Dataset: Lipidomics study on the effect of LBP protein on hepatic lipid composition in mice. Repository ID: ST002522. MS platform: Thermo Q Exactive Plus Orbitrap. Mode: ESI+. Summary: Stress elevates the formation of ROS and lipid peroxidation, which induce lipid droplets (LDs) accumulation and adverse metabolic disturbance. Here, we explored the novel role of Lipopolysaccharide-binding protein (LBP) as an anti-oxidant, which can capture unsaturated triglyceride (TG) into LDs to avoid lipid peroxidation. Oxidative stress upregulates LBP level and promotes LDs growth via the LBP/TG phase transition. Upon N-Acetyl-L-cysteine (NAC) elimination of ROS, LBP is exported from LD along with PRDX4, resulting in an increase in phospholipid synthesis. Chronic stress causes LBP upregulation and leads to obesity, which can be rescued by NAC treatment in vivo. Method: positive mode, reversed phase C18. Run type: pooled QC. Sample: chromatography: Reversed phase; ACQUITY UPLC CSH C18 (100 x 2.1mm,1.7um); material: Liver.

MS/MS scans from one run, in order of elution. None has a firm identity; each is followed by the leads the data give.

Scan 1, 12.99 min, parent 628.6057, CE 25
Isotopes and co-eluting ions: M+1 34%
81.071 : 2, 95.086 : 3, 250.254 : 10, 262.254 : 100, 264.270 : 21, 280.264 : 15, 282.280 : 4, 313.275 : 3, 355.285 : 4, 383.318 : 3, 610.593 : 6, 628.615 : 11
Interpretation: The ion is C42H78NO2+.

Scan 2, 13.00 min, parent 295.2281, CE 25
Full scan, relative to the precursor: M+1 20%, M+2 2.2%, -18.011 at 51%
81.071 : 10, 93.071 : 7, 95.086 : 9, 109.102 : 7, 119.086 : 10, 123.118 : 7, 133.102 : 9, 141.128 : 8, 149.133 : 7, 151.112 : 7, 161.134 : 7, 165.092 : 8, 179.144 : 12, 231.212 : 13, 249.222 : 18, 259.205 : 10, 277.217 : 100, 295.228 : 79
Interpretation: Ion C18H31O3+, likely [M+H]+ of C18H30O3; structure open.

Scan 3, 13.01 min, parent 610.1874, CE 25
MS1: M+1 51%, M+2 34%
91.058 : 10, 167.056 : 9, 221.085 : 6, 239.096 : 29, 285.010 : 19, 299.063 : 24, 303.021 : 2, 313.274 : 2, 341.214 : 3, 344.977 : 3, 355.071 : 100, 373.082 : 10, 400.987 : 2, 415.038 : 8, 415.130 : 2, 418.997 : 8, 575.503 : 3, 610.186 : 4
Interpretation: Likely siloxane background ion.

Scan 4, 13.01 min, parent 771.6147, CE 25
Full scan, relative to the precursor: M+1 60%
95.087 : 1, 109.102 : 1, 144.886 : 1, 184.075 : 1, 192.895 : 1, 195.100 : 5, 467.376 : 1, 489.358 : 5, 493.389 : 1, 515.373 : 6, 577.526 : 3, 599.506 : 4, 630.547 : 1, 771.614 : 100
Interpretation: Ion formula probably C46H84NaO7+.
Fragment ions: 771.614 C46H84NaO7+ precursor | 577.526 C37H69O4+ (C9H15NaO3 lost) | 515.373 C30H52NaO5+ | 493.389 C28H54NaO5+ | 489.358 C28H50NaO5+ | 195.100 C9H16NaO3+ | 184.075 C9H12O4+• | 109.102 C8H13+ | 95.087 C7H11+

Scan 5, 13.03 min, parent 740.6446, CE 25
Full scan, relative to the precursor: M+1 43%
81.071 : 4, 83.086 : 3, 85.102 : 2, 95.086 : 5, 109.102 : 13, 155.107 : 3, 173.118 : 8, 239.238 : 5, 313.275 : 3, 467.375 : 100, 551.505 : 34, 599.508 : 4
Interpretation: Ion formula probably C44H86NO7+.
Fragment ions: 551.505 C35H67O4+ (C9H19NO3 lost) | 467.375 C28H51O5+ | 173.118 C9H17O3+ | 109.102 C8H13+ | 95.086 C7H11+

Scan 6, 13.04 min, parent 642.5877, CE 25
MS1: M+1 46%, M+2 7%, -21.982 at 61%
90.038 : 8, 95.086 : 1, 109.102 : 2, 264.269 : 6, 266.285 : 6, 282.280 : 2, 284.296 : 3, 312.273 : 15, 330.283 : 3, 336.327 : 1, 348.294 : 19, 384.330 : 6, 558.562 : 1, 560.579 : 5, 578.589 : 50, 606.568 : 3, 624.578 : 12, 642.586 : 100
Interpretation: Mass differences fit H2O to 624.578.

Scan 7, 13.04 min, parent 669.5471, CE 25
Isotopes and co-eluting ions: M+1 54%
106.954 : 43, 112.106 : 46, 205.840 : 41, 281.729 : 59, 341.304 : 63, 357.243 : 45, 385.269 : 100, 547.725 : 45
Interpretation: Ion formula probably C43H73O5+.

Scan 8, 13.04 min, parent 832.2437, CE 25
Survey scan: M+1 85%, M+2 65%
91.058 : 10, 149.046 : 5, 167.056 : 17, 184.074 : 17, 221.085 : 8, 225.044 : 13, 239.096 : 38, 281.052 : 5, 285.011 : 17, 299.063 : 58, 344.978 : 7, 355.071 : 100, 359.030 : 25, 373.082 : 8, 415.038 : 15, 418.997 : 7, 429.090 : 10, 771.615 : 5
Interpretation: Likely siloxane background ion.

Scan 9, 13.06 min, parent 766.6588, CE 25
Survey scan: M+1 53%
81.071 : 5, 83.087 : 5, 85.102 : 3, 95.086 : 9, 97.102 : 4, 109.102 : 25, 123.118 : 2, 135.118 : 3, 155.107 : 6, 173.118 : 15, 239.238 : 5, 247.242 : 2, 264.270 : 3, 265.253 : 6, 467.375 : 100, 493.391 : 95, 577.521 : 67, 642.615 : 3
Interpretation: Ion formula probably C46H88NO7+.
Fragment ions: 577.521 C37H69O4+ (C9H19NO3 lost) | 493.391 C30H53O5+ | 467.375 C28H51O5+ | 239.238 C16H31O+ | 173.118 C9H17O3+ | 155.107 C9H15O2+ | 109.102 C8H13+ | 95.086 C7H11+ | 83.087 C6H11+ | 81.071 C6H9+

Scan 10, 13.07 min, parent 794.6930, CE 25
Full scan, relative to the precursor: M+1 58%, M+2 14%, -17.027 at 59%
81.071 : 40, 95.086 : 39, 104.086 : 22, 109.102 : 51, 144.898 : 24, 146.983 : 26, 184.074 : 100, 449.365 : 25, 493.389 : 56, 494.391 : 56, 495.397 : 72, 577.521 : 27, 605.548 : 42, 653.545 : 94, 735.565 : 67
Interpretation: Fragments with one fitting formula: 109.102 C8H13+, 95.086 C7H11+, 81.071 C6H9+.

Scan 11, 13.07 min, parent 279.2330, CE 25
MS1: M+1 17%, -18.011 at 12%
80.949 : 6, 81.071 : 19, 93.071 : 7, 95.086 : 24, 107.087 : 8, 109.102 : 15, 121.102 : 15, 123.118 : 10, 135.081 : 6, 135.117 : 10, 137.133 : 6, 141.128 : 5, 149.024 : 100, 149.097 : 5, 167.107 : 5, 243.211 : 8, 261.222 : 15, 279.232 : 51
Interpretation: The ion is C18H31O2+.

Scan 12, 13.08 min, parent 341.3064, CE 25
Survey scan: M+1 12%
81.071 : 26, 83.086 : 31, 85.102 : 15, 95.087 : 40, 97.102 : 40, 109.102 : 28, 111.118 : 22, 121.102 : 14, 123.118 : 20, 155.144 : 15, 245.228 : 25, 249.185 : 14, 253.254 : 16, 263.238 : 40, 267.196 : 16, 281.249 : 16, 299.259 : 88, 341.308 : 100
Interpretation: Ion C21H41O3+, likely [M+H]+ of C21H40O3; structure open.
Fragment ions: 341.308 C21H41O3+ precursor | 281.249 C18H33O2+ (C3H8O lost) | 253.254 C17H33O+ (C4H8O2 lost) | 245.228 C18H29+ (C3H12O3 lost) | 155.144 C10H19O+ (C11H22O2 lost) | 123.118 C9H15+ | 121.102 C9H13+ | 111.118 C8H15+ | 109.102 C8H13+ | 97.102 C7H13+ | 95.087 C7H11+ | 85.102 C6H13+ | 83.086 C6H11+ | 81.071 C6H9+

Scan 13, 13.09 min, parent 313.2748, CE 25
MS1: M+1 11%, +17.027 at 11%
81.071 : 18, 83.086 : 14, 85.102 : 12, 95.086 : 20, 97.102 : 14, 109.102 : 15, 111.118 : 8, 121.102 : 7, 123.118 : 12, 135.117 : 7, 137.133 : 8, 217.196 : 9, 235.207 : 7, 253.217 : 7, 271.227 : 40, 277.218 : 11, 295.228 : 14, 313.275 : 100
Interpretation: The ion is C19H37O3+. Possibly formed in the source.
Fragment ions: 313.275 C19H37O3+ precursor | 253.217 C16H29O2+ (C3H8O lost) | 235.207 C16H27O+ (C3H10O2 lost) | 217.196 C16H25+ (C3H12O3 lost) | 137.133 C10H17+ (C9H20O3 lost) | 135.117 C10H15+ (C9H22O3 lost) | 123.118 C9H15+ (C10H22O3 lost) | 121.102 C9H13+ (C10H24O3 lost) | 111.118 C8H15+ | 109.102 C8H13+ | 97.102 C7H13+ | 95.086 C7H11+ | 85.102 C6H13+ | 83.086 C6H11+ | 81.071 C6H9+

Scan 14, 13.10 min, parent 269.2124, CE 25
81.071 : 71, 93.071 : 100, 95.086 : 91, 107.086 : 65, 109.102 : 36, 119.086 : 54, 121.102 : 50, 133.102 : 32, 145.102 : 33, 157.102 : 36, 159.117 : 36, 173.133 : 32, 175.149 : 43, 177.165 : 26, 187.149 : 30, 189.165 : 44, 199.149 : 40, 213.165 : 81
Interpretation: Ion formula probably C16H29O3+. The spectrum may be mixed.
Fragment ions: 199.149 C15H19+ (CH10O3 lost) | 189.165 C14H21+ (C2H8O3 lost) | 187.149 C14H19+ (C2H10O3 lost) | 177.165 C13H21+ (C3H8O3 lost) | 175.149 C13H19+ (C3H10O3 lost) | 173.133 C13H17+ (C3H12O3 lost) | 145.102 C11H13+ (C5H16O3 lost) | 133.102 C10H13+ (C6H16O3 lost) | 121.102 C9H13+ (C7H16O3 lost) | 119.086 C9H11+ (C7H18O3 lost) | 109.102 C8H13+ (C8H16O3 lost) | 107.086 C8H11+ (C8H18O3 lost) | 95.086 C7H11+ (C9H18O3 lost) | 93.071 C7H9+ (C9H20O3 lost) | 81.071 C6H9+ (C10H20O3 lost)

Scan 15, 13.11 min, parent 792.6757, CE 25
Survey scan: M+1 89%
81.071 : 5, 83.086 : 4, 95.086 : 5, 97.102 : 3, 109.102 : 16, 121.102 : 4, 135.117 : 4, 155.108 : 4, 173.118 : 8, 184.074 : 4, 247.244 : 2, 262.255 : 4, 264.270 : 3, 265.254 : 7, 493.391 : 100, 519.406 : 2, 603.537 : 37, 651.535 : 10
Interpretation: Ion formula probably C48H90NO7+.
Fragment ions: 603.537 C39H71O4+ (C9H19NO3 lost) | 493.391 C30H53O5+ | 265.254 C18H33O+ | 173.118 C9H17O3+ | 135.117 C10H15+ | 121.102 C9H13+ | 109.102 C8H13+ | 95.086 C7H11+ | 81.071 C6H9+

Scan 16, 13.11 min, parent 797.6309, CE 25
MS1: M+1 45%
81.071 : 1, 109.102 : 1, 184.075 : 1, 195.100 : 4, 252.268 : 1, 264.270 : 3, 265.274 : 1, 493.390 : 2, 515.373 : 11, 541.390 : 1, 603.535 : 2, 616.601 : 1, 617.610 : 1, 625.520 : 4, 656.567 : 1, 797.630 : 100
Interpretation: Ion formula probably C48H86NaO7+.
Fragment ions: 797.630 C48H86NaO7+ precursor | 625.520 C39H70NaO4+ (C9H16O3 lost) | 603.535 C37H72NaO4+ (C11H14O3 lost) | 541.390 C32H54NaO5+ | 515.373 C30H52NaO5+ | 493.390 C28H54NaO5+ | 195.100 C9H16NaO3+ | 184.075 C9H12O4+• | 109.102 C8H13+ | 81.071 C6H9+

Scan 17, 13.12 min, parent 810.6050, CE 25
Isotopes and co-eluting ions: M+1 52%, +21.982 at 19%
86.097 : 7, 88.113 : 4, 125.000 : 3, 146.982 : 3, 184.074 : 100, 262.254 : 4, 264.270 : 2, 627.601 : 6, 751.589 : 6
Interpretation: Ion C46H85NO8P+, likely [M+H]+ of C46H84NO8P; structure open.
Fragment ions: 184.074 C5H15NO4P+ | 88.113 C5H14N+ | 86.097 C5H12N+

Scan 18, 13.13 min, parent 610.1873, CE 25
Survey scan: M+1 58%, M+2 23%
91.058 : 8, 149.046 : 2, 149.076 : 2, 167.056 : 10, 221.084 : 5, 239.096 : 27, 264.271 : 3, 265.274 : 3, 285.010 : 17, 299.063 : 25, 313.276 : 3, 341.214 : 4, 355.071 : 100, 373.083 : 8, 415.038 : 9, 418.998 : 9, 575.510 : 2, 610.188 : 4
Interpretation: Likely siloxane background ion.

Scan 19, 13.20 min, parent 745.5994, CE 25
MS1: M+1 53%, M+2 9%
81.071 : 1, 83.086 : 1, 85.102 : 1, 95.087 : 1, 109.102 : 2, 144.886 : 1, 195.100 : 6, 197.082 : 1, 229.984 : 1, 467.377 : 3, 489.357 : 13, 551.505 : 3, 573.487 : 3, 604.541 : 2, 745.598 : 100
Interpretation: Ion C44H82NaO7+, likely [M+Na]+ of C44H82O7; structure open.
Chance of each structure for C44H82O7 [M+Na]+: CCCCCCCCCCCCCCCC(=O)OCC(COC(=O)CCCCCCCCCCCCCCC)OC(=O)CC(C)C(C)C(C)C=O: 17% | something else: 83%
Fragment ions: 745.598 C44H82NaO7+ precursor | 573.487 C35H66NaO4+ (C9H16O3 lost) | 551.505 C33H68NaO4+ (C11H14O3 lost) | 489.357 C28H50NaO5+ | 467.377 C28H51O5+ | 197.082 C10H13O4+ | 195.100 C9H16NaO3+ | 109.102 C8H13+ | 95.087 C7H11+ | 85.102 C6H13+ | 83.086 C6H11+ | 81.071 C6H9+

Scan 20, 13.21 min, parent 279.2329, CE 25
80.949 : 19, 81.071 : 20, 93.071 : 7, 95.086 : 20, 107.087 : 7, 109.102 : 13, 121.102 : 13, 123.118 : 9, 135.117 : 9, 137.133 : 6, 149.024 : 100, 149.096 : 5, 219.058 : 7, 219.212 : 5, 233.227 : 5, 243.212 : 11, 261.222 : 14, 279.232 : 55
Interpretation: The ion is C18H31O2+. The spectrum may be mixed.

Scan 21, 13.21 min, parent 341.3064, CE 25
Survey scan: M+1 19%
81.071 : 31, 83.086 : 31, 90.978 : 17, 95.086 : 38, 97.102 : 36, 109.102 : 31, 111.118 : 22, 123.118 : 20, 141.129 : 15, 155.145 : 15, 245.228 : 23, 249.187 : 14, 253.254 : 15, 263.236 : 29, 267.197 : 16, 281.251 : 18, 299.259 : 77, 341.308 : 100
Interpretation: Ion C21H41O3+, likely [M+H]+ of C21H40O3; structure open.
Fragment ions: 341.308 C21H41O3+ precursor | 281.251 C18H33O2+ (C3H8O lost) | 253.254 C17H33O+ (C4H8O2 lost) | 245.228 C18H29+ (C3H12O3 lost) | 155.145 C10H19O+ (C11H22O2 lost) | 141.129 C9H17O+ | 123.118 C9H15+ | 111.118 C8H15+ | 109.102 C8H13+ | 97.102 C7H13+ | 95.086 C7H11+ | 83.086 C6H11+ | 81.071 C6H9+

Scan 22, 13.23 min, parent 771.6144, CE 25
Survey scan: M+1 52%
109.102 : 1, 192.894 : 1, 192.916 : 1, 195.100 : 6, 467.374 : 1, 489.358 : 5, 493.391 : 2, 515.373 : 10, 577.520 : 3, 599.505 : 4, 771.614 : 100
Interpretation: Ion formula probably C46H84NaO7+.
Fragment ions: 771.614 C46H84NaO7+ precursor | 599.505 C37H68NaO4+ (C9H16O3 lost) | 577.520 C35H70NaO4+ (C11H14O3 lost) | 515.373 C30H52NaO5+ | 489.358 C28H50NaO5+ | 467.374 C26H52NaO5+ | 195.100 C9H16NaO3+ | 109.102 C8H13+

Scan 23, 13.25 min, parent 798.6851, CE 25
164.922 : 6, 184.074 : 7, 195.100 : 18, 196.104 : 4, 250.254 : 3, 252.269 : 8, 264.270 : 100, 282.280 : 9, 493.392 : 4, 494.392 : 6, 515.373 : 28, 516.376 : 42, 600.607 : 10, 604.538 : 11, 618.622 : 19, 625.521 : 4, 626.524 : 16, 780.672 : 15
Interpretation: Lipid HexCer 41:1;O2 (C47H91NO8, [M+H]+); chains and positions are not fixed. The spectrum may be mixed.

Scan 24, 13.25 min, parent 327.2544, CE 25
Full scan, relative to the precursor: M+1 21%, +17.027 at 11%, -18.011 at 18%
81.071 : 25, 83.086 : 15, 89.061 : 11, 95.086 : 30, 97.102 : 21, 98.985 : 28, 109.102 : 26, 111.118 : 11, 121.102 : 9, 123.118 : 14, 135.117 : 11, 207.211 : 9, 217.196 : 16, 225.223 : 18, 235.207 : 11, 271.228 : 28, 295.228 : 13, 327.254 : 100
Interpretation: The ion is C19H35O4+. A better scan would help confirm this.
Fragment ions: 327.254 C19H35O4+ precursor | 235.207 C16H27O+ (C3H8O3 lost) | 225.223 C15H29O+ (C4H6O3 lost) | 217.196 C16H25+ (C3H10O4 lost) | 135.117 C10H15+ (C9H20O4 lost) | 123.118 C9H15+ | 121.102 C9H13+ | 111.118 C8H15+ | 109.102 C8H13+ | 97.102 C7H13+ | 95.086 C7H11+ | 83.086 C6H11+ | 81.071 C6H9+

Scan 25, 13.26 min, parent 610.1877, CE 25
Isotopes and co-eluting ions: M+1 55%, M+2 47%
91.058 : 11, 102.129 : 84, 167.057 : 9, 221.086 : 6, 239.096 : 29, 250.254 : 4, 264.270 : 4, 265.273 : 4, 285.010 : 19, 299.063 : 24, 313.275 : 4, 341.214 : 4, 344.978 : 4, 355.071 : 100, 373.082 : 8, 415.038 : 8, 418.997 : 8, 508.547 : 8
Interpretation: Likely siloxane background ion. A better scan would help confirm this.
